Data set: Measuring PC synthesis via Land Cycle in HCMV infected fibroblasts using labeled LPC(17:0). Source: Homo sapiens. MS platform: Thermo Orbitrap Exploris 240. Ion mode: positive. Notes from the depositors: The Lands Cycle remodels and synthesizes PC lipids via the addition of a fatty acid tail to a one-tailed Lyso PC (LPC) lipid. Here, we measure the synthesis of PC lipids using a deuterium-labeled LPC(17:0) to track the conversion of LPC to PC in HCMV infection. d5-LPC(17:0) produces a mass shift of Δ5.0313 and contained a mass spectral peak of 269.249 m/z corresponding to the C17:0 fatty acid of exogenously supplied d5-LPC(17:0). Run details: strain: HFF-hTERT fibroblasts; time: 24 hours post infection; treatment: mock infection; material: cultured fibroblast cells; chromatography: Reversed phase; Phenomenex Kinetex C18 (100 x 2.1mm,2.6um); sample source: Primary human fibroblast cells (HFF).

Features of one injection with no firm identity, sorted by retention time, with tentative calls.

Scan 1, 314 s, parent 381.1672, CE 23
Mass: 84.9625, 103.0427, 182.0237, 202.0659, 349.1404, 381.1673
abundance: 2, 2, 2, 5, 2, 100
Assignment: Losses from the precursor: CH4O to 349.1404. Ion formula probably C21H26NaO5+. This ion alone may not settle the call. The spectrum may be mixed.

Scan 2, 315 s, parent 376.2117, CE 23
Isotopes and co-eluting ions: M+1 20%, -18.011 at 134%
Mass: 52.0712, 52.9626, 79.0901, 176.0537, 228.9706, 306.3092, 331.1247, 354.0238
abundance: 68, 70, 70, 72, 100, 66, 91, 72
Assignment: Ion formula probably C21H30NO5+. This scan alone may not settle the call. Much of the strong signal is not assigned to this ion.

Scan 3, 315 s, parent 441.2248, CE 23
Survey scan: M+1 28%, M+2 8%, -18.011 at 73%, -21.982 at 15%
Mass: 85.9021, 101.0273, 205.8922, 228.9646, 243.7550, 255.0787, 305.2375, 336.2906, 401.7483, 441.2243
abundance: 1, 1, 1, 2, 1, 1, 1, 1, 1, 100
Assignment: Ion formula probably C24H34NaO6+. This ion alone may not settle the call.

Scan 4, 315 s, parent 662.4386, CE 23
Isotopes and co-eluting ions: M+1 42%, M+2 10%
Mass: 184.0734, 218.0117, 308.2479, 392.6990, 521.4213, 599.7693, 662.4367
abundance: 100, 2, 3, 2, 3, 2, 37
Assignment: C34H65NO9P+; most likely C34H66NO10P as [M+H-H2O]+. No structure assigned. Likely class: Glycerophospholipids.

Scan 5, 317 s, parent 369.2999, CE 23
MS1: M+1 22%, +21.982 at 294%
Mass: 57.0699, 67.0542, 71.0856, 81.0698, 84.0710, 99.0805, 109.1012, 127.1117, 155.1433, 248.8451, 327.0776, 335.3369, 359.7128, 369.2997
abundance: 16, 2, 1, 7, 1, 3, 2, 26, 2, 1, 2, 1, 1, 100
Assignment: Ion formula probably C22H41O4+.

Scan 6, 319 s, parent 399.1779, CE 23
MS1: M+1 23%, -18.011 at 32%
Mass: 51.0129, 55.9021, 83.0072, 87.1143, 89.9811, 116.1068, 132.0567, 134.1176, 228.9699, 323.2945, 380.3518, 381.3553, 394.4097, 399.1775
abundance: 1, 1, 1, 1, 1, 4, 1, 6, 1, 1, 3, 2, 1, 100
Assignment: Formula: undetermined. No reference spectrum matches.

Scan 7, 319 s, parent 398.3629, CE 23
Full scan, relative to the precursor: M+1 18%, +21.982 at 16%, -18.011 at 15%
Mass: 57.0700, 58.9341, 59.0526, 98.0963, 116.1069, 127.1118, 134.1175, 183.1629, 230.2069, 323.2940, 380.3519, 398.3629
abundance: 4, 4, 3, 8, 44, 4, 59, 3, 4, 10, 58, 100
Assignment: Losses from the precursor: H2O to 380.3519. Tentatively the lipid FA 18:1 amide of diisopropanolamine (C24H47NO3, [M+H]+).

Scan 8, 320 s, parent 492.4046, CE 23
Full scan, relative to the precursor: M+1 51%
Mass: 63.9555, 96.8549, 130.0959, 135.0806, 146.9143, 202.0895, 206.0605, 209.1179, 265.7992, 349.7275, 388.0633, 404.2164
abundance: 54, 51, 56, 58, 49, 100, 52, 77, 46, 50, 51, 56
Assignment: Ion formula probably C30H54NO4+. This scan alone may not settle the call. Much of the strong signal is not assigned to this ion.

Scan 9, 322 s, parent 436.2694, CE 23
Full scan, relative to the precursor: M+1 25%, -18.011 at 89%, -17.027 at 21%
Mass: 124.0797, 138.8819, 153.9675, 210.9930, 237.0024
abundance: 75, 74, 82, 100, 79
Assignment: Ion formula probably C24H38NO6+. This scan alone may not settle the call. Much of the strong signal is not assigned to this ion.

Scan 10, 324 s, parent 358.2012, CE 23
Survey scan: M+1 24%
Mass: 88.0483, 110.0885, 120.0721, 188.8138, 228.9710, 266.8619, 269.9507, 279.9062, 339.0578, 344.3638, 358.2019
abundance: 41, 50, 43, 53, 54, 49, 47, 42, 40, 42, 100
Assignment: Ion formula probably C21H28NO4+. This scan alone may not settle the call.

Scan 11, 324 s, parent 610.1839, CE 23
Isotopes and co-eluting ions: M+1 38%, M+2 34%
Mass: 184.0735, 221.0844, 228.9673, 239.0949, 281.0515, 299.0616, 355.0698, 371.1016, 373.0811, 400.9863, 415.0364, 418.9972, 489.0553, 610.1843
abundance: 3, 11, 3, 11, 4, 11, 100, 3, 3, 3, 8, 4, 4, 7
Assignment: Reads as siloxane background ion.

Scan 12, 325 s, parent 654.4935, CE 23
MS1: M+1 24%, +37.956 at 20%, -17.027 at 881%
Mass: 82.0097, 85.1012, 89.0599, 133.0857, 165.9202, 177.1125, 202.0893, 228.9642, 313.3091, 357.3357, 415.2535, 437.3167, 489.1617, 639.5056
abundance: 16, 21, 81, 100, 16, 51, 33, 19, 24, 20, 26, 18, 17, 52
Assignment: Ion formula probably C37H68NO8+.

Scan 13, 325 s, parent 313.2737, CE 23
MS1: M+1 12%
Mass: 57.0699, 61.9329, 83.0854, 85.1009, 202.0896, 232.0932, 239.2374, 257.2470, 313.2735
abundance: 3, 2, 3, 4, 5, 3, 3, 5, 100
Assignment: Ion formula probably C19H37O3+.

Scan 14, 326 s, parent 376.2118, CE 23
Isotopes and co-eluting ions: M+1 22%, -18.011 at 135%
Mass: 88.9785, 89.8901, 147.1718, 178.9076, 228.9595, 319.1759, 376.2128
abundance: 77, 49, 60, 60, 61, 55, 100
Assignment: Ion formula probably C21H30NO5+. This ion alone may not settle the call. Much of the strong signal is not assigned to this ion.

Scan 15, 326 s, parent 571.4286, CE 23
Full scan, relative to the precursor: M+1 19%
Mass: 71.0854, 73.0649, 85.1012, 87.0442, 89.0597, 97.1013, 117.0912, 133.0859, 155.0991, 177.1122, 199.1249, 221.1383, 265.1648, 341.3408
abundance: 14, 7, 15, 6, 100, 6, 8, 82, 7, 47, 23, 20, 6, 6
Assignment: Reads as multiply charged ion. This ion alone may not settle the call.

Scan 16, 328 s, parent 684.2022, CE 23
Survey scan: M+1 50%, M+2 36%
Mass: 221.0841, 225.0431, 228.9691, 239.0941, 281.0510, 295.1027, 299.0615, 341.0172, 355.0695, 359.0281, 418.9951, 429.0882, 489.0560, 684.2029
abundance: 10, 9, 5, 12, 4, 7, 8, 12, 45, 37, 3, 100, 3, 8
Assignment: Reads as siloxane background ion.

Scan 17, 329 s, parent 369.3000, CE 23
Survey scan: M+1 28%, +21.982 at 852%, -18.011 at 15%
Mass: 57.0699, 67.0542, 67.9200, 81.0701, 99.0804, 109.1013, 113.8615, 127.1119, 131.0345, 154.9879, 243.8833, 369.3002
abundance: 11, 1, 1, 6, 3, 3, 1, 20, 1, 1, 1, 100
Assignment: Ion formula probably C22H41O4+.

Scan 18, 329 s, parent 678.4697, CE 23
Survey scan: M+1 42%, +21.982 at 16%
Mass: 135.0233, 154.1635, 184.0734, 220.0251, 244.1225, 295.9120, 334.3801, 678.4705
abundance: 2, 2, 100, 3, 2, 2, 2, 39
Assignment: Ion formula probably C35H69NO9P+.

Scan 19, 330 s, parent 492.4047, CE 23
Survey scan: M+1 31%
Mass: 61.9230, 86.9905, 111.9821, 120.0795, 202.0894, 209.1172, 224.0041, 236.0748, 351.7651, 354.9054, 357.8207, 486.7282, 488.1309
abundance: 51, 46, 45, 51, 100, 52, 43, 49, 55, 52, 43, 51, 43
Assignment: Ion formula probably C30H54NO4+. This scan alone may not settle the call. Much of the strong signal is not assigned to this ion.

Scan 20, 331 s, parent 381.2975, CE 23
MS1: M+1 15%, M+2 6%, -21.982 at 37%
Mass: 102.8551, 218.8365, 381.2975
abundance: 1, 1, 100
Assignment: Ion formula probably C21H42NaO4+. This ion alone may not settle the call.

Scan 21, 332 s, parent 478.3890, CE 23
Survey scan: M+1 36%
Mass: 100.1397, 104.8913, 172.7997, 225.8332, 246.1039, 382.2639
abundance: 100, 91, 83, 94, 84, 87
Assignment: Ion formula probably C29H52NO4+. This scan alone may not settle the call. Much of the strong signal is not assigned to this ion.

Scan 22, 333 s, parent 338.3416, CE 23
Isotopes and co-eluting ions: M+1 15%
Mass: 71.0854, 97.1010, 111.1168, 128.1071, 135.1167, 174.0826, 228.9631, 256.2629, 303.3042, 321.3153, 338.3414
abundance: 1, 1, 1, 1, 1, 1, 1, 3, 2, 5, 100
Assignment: Losses from the precursor: NH3 to 321.3153, H2O + NH3 to 303.3042. Tentatively the lipid FA 22:1 amide (C22H43NO, [M+H]+).

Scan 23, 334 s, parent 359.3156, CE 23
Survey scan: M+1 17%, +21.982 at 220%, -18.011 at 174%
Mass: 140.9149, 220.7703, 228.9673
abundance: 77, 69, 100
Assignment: Ion formula probably C21H43O4+. This ion alone may not settle the call.

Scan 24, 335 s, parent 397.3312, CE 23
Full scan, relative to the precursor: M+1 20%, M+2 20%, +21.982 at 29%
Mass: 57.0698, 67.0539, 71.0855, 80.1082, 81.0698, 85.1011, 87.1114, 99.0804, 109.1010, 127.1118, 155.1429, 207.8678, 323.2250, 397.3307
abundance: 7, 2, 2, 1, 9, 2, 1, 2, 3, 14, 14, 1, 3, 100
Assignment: Composition C24H45O4+; not identified further.
Chance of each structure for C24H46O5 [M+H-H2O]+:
0.18 [2-(hydroxymethyl)-2-(octanoyloxymethyl)butyl] decanoate, CCCCCCCCCC(=O)OCC(CC)(CO)COC(=O)CCCCCCC
0.82 other

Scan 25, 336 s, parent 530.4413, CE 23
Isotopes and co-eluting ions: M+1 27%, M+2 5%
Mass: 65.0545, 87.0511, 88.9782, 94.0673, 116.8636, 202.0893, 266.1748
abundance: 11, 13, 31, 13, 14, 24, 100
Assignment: Composition C30H60NO6+; not identified further. This scan alone may not settle the call.

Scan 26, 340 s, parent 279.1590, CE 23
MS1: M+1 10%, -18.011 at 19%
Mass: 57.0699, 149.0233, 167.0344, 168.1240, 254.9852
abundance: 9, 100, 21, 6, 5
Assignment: Tentatively MEHP, CCCCC(CC)COC(=O)c1ccccc1C(=O)O or a related isomer (C16H22O4, [M+H]+).
Chance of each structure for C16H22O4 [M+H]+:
0.33 MEHP, CCCCC(CC)COC(=O)c1ccccc1C(=O)O
0.04 Octyl hydrogen phthalate, CCCCCCCCOC(=O)c1ccccc1C(=O)O
0.63 other

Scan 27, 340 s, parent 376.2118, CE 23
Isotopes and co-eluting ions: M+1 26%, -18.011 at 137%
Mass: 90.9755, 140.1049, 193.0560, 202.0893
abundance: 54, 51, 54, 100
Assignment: Ion formula probably C21H30NO5+. This ion alone may not settle the call. Much of the strong signal is not assigned to this ion.

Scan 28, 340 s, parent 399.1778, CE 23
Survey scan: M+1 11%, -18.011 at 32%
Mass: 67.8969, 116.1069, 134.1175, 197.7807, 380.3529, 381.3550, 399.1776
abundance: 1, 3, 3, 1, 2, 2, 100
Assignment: Formula: undetermined. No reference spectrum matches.

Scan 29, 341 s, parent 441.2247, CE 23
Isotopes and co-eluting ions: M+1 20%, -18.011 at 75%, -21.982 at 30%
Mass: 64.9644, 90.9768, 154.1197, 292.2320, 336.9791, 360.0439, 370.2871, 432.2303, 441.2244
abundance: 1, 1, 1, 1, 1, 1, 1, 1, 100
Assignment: Ion formula probably C24H34NaO6+. This scan alone may not settle the call.
